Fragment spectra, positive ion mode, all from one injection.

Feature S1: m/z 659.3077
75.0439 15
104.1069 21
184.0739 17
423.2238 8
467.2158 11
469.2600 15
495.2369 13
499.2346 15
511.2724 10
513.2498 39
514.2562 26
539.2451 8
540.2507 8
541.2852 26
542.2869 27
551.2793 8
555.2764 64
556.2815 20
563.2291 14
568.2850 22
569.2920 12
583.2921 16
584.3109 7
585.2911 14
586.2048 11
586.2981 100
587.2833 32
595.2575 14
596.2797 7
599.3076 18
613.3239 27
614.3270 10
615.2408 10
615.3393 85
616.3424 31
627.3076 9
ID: Best ion formula, uncertain: C36H43N4O8+. This scan alone may not settle the call. RT 1076 s.

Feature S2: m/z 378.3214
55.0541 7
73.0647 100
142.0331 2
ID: Best ion formula, uncertain: C20H44NO5+. RT 1077 s.
Peak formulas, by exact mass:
- 55.0541 = C4H7+
- 73.0647 = C4H9O+
Ranked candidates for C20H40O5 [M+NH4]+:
- 1,6,11,16,21-pentaoxacyclopentacosane, C1CCOCCCCOCCCCOCCCCOCCCCOC1, p=0.48
- none of these, p=0.52

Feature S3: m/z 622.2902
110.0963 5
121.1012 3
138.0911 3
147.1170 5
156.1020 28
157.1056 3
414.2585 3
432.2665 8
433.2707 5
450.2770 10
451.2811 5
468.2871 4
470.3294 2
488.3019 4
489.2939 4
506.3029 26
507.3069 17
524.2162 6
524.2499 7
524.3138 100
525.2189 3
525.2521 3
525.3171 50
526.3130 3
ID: Losses from the precursor: H3PO4 to 524.3138. Low-mass fragments fit 156.1020 C8H14NO2+. No confident formula. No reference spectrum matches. RT 1086 s.

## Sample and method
Source given for the study: environmental samples
Instrument: Q Exactive
Preparation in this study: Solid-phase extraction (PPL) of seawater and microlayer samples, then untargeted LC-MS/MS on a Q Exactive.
Material: total organic matter
Extract: solid-phase extraction (PPL)
Setting: seaspray mesocosm
Data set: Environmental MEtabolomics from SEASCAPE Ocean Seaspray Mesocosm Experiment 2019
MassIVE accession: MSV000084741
